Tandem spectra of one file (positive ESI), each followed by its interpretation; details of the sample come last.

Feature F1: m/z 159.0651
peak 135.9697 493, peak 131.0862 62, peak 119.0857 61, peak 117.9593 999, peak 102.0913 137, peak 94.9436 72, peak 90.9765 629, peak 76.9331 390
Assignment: Reads as inorganic or metal-containing ion. This scan alone may not settle the call. Confidence 0.78. It comes off at 406 s.

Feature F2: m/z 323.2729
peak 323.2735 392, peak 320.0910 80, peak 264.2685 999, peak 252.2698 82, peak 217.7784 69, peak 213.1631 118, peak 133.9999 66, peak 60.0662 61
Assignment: Best ion formula, uncertain: C24H35+. This scan alone may not settle the call. Much of the strong signal is not assigned to this ion. It comes off at 407 s.

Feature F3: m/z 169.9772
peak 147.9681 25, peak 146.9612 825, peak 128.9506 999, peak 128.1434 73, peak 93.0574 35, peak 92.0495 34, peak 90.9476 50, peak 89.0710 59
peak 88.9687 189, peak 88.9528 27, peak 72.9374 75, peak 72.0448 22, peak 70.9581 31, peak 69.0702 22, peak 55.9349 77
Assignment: Reads as inorganic or metal-containing ion. Confidence 0.80. It comes off at 411 s.

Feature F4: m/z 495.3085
peak 395.7822 60, peak 229.0487 106, peak 173.0208 273 [C3H10O6P+], peak 155.0102 999 [C3H8O5P+], peak 98.9841 631 [H4O4P+], peak 90.0269 57, peak 84.9034 53
Assignment: Ion C24H48O8P+, likely [M+H]+ of C24H47O8P; structure open. Class: Glycerophospholipids. Confidence 0.96. It comes off at 414 s.

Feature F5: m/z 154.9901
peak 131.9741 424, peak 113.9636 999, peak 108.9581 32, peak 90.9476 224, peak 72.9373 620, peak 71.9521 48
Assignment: Reads as inorganic or metal-containing ion. Confidence 0.80. It comes off at 415 s.

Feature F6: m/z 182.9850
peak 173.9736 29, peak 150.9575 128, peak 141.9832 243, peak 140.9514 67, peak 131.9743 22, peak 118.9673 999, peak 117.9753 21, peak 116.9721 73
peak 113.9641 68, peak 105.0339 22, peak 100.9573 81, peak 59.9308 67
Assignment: Reads as inorganic or metal-containing ion. Confidence 0.80. It comes off at 416 s.

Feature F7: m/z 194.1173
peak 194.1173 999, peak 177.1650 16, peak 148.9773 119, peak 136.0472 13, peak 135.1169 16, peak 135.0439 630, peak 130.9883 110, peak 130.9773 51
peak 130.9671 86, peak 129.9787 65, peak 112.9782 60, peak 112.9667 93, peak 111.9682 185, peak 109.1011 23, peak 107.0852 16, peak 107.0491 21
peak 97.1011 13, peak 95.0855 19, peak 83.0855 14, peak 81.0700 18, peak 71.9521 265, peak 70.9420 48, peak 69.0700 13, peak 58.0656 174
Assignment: Ion C11H16NO2+, likely [M]+ of C11H16NO2; structure open. It comes off at 417 s.

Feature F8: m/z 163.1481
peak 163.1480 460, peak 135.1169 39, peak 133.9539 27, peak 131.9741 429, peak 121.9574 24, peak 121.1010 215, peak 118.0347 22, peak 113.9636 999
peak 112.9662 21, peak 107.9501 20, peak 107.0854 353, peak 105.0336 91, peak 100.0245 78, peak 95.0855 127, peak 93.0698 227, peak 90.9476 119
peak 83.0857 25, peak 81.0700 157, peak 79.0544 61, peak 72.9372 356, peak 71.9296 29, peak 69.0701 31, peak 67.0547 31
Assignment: Ion formula C12H19+; adduct and structure open. This scan alone may not settle the call. Much of the strong signal is not assigned to this ion. It comes off at 418 s.

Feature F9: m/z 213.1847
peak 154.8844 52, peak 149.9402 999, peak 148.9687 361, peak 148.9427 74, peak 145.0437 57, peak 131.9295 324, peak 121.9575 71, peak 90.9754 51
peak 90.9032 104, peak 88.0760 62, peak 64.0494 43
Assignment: Reads as inorganic or metal-containing ion. Confidence 0.80. It comes off at 419 s.

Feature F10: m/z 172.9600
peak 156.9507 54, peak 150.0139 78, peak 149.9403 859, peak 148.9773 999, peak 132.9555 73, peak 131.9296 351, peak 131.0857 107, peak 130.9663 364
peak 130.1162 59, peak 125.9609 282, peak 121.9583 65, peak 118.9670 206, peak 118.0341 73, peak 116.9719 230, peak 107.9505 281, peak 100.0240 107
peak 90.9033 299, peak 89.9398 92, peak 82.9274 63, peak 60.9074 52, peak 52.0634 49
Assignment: Reads as inorganic or metal-containing ion. Confidence 0.80. It comes off at 421 s.

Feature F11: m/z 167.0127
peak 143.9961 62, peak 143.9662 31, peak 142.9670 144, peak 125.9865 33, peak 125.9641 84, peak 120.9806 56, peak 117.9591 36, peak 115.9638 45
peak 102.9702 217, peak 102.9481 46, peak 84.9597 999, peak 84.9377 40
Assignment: Reads as inorganic or metal-containing ion. Confidence 0.80. It comes off at 423 s.

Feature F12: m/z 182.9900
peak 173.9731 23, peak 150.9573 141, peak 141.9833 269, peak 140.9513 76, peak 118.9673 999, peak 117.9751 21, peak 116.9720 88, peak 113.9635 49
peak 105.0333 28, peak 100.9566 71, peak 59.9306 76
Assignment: Reads as inorganic or metal-containing ion. Confidence 0.80. It comes off at 426 s.

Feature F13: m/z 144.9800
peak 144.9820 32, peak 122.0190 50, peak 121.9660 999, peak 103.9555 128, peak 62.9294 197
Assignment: Reads as inorganic or metal-containing ion. This scan alone may not settle the call. Confidence 0.78. It comes off at 429 s.

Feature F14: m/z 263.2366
peak 263.2362 999 [precursor], peak 245.2266 522 [C18H29+], peak 175.1496 65, peak 163.1481 91 [C12H19+], peak 161.1318 67 [C12H17+], peak 147.1170 206 [C11H15+], peak 141.1275 122 [C9H17O+], peak 135.1167 77 [C10H15+]
peak 133.1011 129 [C10H13+], peak 123.1164 123 [C9H15+], peak 121.1008 234 [C9H13+], peak 119.0856 116 [C9H11+], peak 109.1012 467 [C8H13+], peak 107.0852 232 [C8H11+], peak 105.0703 53 [C8H9+], peak 97.1011 82 [C7H13+]
peak 95.0854 428 [C7H11+], peak 93.0697 122 [C7H9+], peak 91.0544 72 [C7H7+], peak 83.0854 85 [C6H11+], peak 81.0700 512 [C6H9+], peak 79.0543 117 [C6H7+], peak 71.0858 123 [C5H11+], peak 69.0701 95 [C5H9+]
peak 67.0545 353 [C5H7+], peak 64.9778 280, peak 57.0703 248 [C4H9+]
Assignment: Ion formula C18H31O+; adduct and structure open. Confidence 1.00. It comes off at 429 s.

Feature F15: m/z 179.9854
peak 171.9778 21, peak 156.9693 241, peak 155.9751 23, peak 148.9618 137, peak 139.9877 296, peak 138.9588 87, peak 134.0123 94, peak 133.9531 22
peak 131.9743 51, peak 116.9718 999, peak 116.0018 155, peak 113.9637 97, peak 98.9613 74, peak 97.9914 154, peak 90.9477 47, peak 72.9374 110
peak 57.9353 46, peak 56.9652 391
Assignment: Reads as inorganic or metal-containing ion. Confidence 0.80. It comes off at 432 s.

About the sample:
Species: Rattus
Acquired on: Q Exactive
Study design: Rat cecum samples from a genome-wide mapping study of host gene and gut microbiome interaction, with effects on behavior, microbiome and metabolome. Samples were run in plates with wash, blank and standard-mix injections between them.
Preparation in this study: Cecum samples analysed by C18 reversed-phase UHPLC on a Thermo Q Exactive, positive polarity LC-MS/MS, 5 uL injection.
Material: cecum
Method: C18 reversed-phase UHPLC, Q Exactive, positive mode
Data set: SEED - Rat Cecum
Keywords: SEED, CMI, rat, cecum
MassIVE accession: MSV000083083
